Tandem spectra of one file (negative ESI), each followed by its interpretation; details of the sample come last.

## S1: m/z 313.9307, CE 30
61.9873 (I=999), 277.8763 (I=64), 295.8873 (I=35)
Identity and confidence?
Reads as inorganic or metal-containing ion. Observed at 1095 s.

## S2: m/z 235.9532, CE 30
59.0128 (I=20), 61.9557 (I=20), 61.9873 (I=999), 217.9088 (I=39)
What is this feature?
Ranked ion formulas (unconfirmed): C7H4Cl2NO4-, score 0.15. Observed at 1095 s.

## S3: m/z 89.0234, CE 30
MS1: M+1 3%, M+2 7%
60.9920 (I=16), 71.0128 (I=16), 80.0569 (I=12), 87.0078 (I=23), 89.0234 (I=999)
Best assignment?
C3H5O3-; most likely C3H6O3 as [M-H]-. No structure assigned. Observed at 1095 s.

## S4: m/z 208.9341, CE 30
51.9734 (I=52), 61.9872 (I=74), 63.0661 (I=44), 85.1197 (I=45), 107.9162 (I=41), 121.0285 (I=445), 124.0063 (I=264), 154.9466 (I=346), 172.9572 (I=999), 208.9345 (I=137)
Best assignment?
Reads as metal adduct ion. Observed at 1096 s.

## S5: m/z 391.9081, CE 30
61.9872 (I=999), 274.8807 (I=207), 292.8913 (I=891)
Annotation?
Reads as inorganic or metal-containing ion. Observed at 1096 s.

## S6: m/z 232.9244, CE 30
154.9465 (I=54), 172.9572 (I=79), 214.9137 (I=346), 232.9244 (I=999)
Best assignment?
Reads as inorganic or metal-containing ion. Observed at 1097 s.

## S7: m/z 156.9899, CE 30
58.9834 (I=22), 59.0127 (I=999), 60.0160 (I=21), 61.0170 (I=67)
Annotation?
Losses from the precursor: H3PO4 to 59.0127. The spectrum may be mixed. Observed at 1097 s.

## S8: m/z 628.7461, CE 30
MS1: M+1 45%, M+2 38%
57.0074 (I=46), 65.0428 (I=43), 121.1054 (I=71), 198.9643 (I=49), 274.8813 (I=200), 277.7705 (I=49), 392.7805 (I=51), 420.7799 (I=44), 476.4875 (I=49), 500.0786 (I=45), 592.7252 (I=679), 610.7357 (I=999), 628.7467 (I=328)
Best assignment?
Reads as inorganic or metal-containing ion. Observed at 1097 s.

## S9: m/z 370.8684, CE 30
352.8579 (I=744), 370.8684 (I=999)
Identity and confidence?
Reads as inorganic or metal-containing ion. This scan alone may not settle the call. Observed at 1098 s.

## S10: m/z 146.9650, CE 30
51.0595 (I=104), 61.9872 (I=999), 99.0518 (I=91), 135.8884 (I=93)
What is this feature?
Reads as inorganic or metal-containing ion. Observed at 1098 s.

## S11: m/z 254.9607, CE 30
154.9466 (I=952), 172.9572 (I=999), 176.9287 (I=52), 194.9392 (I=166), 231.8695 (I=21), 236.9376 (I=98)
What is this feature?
Reads as inorganic or metal-containing ion. The spectrum may be mixed. Observed at 1098 s.

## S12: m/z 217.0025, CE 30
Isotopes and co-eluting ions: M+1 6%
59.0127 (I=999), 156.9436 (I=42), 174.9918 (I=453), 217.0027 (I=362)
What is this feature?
Losses from the precursor: C2H2O to 174.9918. Ranked ion formulas (unconfirmed): C4H11O6P2-, score 0.53. The first would be C4H12O6P2 as [M-H]-. If C4H11O6P2-: assigned ions: 174.9918 C2H9O5P2-, 156.9436 CH3O5P2-, 59.0127 C2H3O2-. Observed at 1098 s.

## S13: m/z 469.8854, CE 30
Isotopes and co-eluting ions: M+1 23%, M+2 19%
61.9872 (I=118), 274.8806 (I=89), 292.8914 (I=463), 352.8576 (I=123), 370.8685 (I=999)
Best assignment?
Reads as inorganic or metal-containing ion. Observed at 1098 s.

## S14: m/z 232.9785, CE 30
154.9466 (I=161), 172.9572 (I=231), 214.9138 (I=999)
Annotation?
Reads as inorganic or metal-containing ion. The spectrum may be mixed. Observed at 1098 s.

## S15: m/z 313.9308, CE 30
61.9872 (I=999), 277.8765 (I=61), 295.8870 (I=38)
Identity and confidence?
Reads as inorganic or metal-containing ion. Observed at 1099 s.

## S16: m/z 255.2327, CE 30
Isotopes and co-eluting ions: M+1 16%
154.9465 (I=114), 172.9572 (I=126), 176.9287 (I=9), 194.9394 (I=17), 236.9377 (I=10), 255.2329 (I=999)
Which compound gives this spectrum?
Ion formula probably C16H31O2-. Observed at 1100 s.

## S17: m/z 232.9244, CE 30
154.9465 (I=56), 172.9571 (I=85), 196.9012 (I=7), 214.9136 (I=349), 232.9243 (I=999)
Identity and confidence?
Reads as inorganic or metal-containing ion. Observed at 1100 s.

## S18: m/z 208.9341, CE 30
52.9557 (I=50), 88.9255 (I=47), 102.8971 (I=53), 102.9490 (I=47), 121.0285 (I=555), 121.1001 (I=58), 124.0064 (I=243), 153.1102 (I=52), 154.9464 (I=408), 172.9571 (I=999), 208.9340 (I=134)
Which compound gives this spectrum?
Reads as metal adduct ion. Observed at 1100 s.

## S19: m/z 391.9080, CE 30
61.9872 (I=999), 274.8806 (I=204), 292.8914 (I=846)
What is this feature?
Reads as inorganic or metal-containing ion. Observed at 1100 s.

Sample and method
Organism: Mus musculus
Acquired on: Thermo Q Exactive HF-X Orbitrap
Sample: material: Liver; extract: acetonitrile/methanol/water 4/4/2; treatment: fed (control); genotype: wild type; method: HILIC negative mode
Project: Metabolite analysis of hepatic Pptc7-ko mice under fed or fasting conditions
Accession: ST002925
